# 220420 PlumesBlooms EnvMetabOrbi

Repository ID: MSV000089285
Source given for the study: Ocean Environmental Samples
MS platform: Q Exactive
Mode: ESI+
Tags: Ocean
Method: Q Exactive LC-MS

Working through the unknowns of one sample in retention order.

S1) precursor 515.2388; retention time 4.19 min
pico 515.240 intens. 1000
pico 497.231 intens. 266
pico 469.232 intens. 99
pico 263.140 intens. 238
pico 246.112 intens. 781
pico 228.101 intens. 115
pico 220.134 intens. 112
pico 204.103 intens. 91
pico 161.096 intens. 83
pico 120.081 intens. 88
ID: Likely formula C27H34N2O8 ([M+H]+, ion C27H35N2O8+).
Fragment ions: 120.081 C8H10N+ | 161.096 C11H13O+ | 204.103 C12H14NO2+ | 220.134 C13H18NO2+ | 228.101 C14H14NO2+ | 246.112 C14H16NO3+ | 263.140 C14H19N2O3+ | 515.240 precursor

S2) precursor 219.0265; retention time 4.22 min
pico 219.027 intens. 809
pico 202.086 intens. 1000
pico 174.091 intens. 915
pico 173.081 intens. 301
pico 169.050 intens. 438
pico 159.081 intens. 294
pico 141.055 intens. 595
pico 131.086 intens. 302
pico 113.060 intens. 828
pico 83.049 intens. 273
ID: By mass alone: 83.049 C5H7O+.

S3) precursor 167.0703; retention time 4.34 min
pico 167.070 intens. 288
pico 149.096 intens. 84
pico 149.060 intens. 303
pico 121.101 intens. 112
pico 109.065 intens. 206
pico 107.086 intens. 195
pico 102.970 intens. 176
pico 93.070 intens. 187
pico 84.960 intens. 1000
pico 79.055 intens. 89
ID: Likely formula C9H10O3 ([M+H]+, ion C9H11O3+).

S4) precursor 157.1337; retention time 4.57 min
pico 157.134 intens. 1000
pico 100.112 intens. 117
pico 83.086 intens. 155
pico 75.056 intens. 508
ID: Tentatively 1-cyclohexyl-3-methylurea, CNC(=O)NC1CCCCC1 (C8H16N2O, [M+H]+).
Structure candidates for C8H16N2O [M+H]+, most likely first: 1-cyclohexyl-3-methylurea, CNC(=O)NC1CCCCC1 61% | none of these 39%
Fragment ions: 75.056 C2H7N2O+ | 83.086 C6H11+ | 100.112 C6H14N+ | 157.134 precursor

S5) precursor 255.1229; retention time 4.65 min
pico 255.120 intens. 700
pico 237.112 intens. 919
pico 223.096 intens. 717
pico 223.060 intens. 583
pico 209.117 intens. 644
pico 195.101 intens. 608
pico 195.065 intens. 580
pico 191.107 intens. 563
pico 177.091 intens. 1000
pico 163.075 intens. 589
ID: Mass differences fit H2O to 237.112, CH4O to 223.096, CH2O2 to 209.117, C2H4O2 to 195.101.

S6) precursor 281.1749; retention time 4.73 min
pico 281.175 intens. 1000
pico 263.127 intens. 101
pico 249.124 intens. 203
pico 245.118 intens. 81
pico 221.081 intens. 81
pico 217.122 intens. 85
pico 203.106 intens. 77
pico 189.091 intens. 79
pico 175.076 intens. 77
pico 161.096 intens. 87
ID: Ion formula probably C16H25O4+.

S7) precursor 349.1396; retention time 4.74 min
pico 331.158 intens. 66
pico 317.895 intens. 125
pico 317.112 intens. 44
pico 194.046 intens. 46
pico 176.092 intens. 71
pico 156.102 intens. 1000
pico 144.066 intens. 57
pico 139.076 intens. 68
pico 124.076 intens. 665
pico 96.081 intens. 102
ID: Tentative formulas, best first: C17H21N2O6+ 0.52. Top candidate: [M+H]+ of C17H20N2O6. Under C17H21N2O6+: assigned ions: 194.046 C9H8NO4+, 176.092 C7H14NO4+, 156.102 C8H14NO2+, 144.066 C6H10NO3+, 139.076 C8H11O2+, 124.076 C7H10NO+, 96.081 C6H10N+.

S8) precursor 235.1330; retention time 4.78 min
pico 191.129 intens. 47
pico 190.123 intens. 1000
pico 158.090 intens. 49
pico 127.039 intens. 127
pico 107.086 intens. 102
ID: Ion formula probably C14H19O3+. This ion alone may not settle the call. Some main peaks are unassigned, so the spectrum may be mixed.

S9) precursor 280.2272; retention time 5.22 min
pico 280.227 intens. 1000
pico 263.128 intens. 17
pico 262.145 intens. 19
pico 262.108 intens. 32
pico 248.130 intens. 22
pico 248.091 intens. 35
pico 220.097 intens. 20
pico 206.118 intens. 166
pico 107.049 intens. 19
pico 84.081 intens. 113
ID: By mass alone: 107.049 C7H7O+, 84.081 C5H10N+.

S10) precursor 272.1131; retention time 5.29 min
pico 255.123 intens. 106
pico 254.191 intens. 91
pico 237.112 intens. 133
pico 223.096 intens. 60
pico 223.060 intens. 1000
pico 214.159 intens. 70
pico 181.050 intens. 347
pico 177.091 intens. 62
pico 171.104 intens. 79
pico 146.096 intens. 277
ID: Ion formula probably C12H18NO6+. The call may need more than this one scan.
Fragment ions: 146.096 C10H12N+ | 177.091 C11H13O2+ | 181.050 C9H9O4+ | 223.060 C11H11O5+

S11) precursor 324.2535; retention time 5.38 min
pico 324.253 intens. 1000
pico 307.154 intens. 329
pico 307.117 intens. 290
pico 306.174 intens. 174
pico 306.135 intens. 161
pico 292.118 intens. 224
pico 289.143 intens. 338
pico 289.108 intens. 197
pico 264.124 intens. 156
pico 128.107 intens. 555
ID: Ion formula probably C19H34NO3+. Some main peaks are unassigned, so the spectrum may be mixed.

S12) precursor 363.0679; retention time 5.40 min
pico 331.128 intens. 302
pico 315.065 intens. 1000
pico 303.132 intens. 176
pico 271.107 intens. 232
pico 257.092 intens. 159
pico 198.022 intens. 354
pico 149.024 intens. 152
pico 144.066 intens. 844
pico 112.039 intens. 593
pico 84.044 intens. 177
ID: Likely formula C13H18N2O6S2 ([M+H]+, ion C13H19N2O6S2+).
Fragment ions: 84.044 C4H6NO+ | 112.039 C5H6NO2+ | 144.066 C6H10NO3+ | 149.024 C8H5O3+ | 198.022 C8H8NO3S+ | 315.065 C12H15N2O6S+

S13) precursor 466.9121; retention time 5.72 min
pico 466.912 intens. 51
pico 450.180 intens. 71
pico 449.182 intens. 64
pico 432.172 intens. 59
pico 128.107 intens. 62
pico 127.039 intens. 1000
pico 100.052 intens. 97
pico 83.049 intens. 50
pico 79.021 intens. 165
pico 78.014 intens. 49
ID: By mass alone: 128.107 C7H14NO+, 127.039 C6H7O3+.

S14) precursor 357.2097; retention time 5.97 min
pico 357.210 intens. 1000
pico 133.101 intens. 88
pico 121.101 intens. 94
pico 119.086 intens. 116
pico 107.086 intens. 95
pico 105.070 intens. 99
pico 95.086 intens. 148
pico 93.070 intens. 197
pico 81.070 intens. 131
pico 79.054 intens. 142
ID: Tentative formulas, best first: C19H33O4S+ 0.77; C22H30ClN2+ 0.23. Top candidate: [M+H]+ of C19H32O4S. Under C19H33O4S+: assigned ions: 133.101 C10H13+, 121.101 C9H13+, 119.086 C9H11+, 107.086 C8H11+, 105.070 C8H9+, 95.086 C7H11+, 93.070 C7H9+, 81.070 C6H9+, 79.054 C6H7+.

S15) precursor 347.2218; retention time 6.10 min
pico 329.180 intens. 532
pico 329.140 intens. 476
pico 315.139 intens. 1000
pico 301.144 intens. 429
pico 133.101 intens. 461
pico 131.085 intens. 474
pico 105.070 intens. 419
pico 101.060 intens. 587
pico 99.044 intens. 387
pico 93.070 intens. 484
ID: The ion is C21H31O4+.
Structure candidates for C21H30O4 [M+H]+, most likely first: Corticosterone, CC12CCC(=O)C=C1CCC1C2C(O)CC2(C)C(C(=O)CO)CCC12 8% | UNII-5TTW07O3PA, CC12CCC(=O)C=C1CCC1C2C(=O)CC2(C)C(C(O)CO)CCC12 5% | none of these 87%
Fragment ions: 93.070 C7H9+ | 99.044 C5H7O2+ | 101.060 C5H9O2+ | 105.070 C8H9+ | 131.085 C10H11+ | 133.101 C10H13+

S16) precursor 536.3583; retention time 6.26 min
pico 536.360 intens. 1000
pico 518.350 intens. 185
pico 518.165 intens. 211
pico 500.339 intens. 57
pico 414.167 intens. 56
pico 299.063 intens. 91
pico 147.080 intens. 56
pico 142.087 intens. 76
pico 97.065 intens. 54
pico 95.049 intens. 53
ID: Ion formula probably C30H50NO7+.
Fragment ions: 95.049 C6H7O+ | 97.065 C6H9O+ | 142.087 C7H12NO2+ | 147.080 C10H11O+ | 536.360 precursor

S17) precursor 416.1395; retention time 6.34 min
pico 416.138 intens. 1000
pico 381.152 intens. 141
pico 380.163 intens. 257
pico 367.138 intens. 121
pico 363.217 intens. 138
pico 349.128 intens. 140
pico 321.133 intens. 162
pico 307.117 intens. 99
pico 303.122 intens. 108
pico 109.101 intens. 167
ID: Mass differences fit HCl to 380.163. By mass alone: 109.101 C8H13+.

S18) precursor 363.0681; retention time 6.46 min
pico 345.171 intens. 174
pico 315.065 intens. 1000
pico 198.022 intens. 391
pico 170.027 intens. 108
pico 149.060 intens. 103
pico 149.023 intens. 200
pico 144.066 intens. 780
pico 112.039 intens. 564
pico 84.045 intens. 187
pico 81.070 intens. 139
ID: Mass differences fit CH4S to 315.065. By mass alone: 144.066 C6H10NO3+, 112.039 C5H6NO2+, 84.045 C4H6NO+, 81.070 C6H9+. Tentative formulas, best first: C13H19N2O6S2+ 0.17.

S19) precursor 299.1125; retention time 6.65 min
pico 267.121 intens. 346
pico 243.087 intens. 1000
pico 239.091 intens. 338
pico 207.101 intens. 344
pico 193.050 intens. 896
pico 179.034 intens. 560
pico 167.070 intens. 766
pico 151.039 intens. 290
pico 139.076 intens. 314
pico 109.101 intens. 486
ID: Likely formula C14H18O7 ([M+H]+, ion C14H19O7+).
Fragment ions: 109.101 C8H13+ | 139.076 C8H11O2+ | 151.039 C8H7O3+ | 167.070 C9H11O3+ | 179.034 C9H7O4+ | 193.050 C10H9O4+ | 207.101 C12H15O3+ | 239.091 C12H15O5+ | 243.087 C11H15O6+

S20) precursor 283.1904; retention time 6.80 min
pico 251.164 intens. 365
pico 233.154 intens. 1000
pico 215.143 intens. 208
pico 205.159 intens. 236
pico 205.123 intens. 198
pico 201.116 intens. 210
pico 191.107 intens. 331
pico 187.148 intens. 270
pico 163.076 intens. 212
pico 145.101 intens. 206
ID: Ion formula probably C16H27O4+.
Fragment ions: 145.101 C11H13+ | 187.148 C14H19+ | 205.123 C13H17O2+ | 205.159 C14H21O+ | 215.143 C15H19O+ | 233.154 C15H21O2+ | 251.164 C15H23O3+

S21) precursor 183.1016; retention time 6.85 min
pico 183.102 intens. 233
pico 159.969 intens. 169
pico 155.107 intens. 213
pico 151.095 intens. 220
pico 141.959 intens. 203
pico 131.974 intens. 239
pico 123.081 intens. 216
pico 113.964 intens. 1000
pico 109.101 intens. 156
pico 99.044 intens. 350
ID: Likely formula C10H14O3 ([M+H]+, ion C10H15O3+). Some main peaks are unassigned, so the spectrum may be mixed.

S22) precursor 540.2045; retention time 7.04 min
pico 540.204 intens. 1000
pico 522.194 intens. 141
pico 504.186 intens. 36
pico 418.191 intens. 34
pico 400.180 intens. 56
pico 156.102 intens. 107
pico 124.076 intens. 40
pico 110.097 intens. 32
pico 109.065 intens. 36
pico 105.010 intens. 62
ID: Mass differences fit H2O to 522.194. By mass alone: 156.102 C8H14NO2+, 124.076 C7H10NO+, 110.097 C7H12N+, 109.065 C7H9O+.

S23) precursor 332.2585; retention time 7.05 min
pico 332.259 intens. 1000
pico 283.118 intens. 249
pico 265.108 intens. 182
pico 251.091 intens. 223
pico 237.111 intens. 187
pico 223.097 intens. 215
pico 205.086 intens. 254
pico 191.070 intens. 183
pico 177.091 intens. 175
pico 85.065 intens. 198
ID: By mass alone: 85.065 C5H9O+.

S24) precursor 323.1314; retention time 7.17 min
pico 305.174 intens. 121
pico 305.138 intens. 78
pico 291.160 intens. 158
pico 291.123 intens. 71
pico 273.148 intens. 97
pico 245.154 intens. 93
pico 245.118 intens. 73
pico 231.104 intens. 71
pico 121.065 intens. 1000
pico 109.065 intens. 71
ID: Tentative formulas, best first: C17H23O4S+ 0.58. Top candidate: [M+H]+ of C17H22O4S. Under C17H23O4S+: main product ions: 291.160 C17H23O4+, 273.148 C17H21O3+, 245.154 C16H21O2+, 245.118 C15H17O3+, 121.065 C8H9O+, 109.065 C7H9O+.

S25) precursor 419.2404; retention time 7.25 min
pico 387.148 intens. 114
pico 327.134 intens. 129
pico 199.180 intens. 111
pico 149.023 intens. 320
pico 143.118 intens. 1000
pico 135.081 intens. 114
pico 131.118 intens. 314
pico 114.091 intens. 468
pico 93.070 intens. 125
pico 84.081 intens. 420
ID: By mass alone: 143.118 C7H15N2O+, 135.081 C9H11O+, 131.118 C6H15N2O+, 114.091 C6H12NO+, 93.070 C7H9+, 84.081 C5H10N+. Tentative formulas, best first: C20H31N6O4+ 0.24.

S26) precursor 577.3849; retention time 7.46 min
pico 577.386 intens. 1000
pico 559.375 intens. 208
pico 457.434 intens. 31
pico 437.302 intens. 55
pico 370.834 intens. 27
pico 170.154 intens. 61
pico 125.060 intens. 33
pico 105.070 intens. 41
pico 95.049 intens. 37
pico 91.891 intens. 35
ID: Mass differences fit H2O to 559.375. Tentative formulas, best first: C32H53N2O7+ 0.94. Top candidate: [M+H]+ of C32H52N2O7. Under C32H53N2O7+: assigned ions: 559.375 C32H51N2O6+, 437.302 C24H41N2O5+, 170.154 C10H20NO+, 125.060 C7H9O2+, 105.070 C8H9+, 95.049 C6H7O+.

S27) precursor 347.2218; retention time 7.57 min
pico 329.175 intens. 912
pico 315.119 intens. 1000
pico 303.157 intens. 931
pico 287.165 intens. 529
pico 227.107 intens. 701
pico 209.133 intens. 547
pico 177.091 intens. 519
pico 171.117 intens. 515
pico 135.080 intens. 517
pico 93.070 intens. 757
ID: The ion is C21H31O4+.
Structure candidates for C21H30O4 [M+H]+, most likely first: Corticosterone, CC12CCC(=O)C=C1CCC1C2C(O)CC2(C)C(C(=O)CO)CCC12 11% | 2beta,21-Dihydroxypregn-4-ene-3,20-dione, CC12CC(O)C(=O)C=C1CCC1C2CCC2(C)C(C(=O)CO)CCC12 5% | none of these 84%
Fragment ions: 93.070 C7H9+ | 135.080 C9H11O+ | 171.117 C13H15+ | 177.091 C11H13O2+ | 287.165 C18H23O3+

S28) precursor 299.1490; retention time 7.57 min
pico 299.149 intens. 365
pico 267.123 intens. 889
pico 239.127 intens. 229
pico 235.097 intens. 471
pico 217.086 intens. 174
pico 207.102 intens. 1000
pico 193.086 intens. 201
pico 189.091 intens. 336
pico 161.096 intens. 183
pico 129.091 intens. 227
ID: Likely formula C15H22O6 ([M+H]+, ion C15H23O6+).
Fragment ions: 129.091 C7H13O2+ | 161.096 C11H13O+ | 189.091 C12H13O2+ | 193.086 C11H13O3+ | 207.102 C12H15O3+ | 217.086 C13H13O3+ | 235.097 C13H15O4+ | 239.127 C13H19O4+ | 267.123 C14H19O5+ | 299.149 precursor

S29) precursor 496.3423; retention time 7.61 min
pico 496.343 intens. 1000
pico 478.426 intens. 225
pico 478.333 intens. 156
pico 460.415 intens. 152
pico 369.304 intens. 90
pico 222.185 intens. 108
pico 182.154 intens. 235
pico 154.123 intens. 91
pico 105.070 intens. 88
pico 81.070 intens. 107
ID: Ion formula probably C31H46NO4+.
Fragment ions: 81.070 C6H9+ | 105.070 C8H9+ | 154.123 C9H16NO+ | 182.154 C11H20NO+ | 222.185 C14H24NO+ | 369.304 C25H39NO+• | 478.333 C31H44NO3+ | 496.343 precursor

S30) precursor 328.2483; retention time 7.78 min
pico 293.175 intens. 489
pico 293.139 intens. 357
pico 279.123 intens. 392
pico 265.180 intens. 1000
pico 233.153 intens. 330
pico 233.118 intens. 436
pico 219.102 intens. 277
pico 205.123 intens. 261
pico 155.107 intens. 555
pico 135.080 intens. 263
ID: Likely formula C18H30O4 ([M+NH4]+, ion C18H34NO4+). Some main peaks are unassigned, so the spectrum may be mixed.
